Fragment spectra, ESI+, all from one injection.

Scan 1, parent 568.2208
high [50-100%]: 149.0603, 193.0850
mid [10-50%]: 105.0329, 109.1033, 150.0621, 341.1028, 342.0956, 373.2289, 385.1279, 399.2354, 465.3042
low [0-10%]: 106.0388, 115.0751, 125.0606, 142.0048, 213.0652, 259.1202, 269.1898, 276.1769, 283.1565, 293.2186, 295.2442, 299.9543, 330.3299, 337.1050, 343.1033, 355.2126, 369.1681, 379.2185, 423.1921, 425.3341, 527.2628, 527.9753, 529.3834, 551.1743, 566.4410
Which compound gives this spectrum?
Ion formula probably C30H34NO10+. This scan alone may not settle the call. Retention 6.0 min.
Peak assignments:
  105.0329 C7H5O+
  115.0751 C6H11O2+
  125.0606 C7H9O2+
  149.0603 C9H9O2+
  193.0850 C11H13O3+
  269.1898 C19H25O+
  337.1050 C20H17O5+
  342.0956 C18H16NO6+
  369.1681 C22H25O5+
  385.1279 C21H21O7+
  423.1921 C29H27O3+

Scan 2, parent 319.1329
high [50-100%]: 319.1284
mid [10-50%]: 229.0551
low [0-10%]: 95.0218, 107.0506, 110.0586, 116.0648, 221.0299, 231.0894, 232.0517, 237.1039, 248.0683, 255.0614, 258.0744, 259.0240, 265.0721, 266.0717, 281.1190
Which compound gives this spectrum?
Composition C19H20NaO3+; not identified further. This ion alone may not settle the call. Retention 4.3 min.

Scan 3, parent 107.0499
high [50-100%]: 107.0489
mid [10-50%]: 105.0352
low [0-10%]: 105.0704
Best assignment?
Ion formula probably C7H7O+. May be an in-source fragment. Retention 4.3 min.

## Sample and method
Species: Homo sapiens
MS platform: maXis
Study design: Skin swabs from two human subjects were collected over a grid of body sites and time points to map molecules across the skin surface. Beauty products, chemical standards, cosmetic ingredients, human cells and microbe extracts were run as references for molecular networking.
Material: skin swab
Dataset: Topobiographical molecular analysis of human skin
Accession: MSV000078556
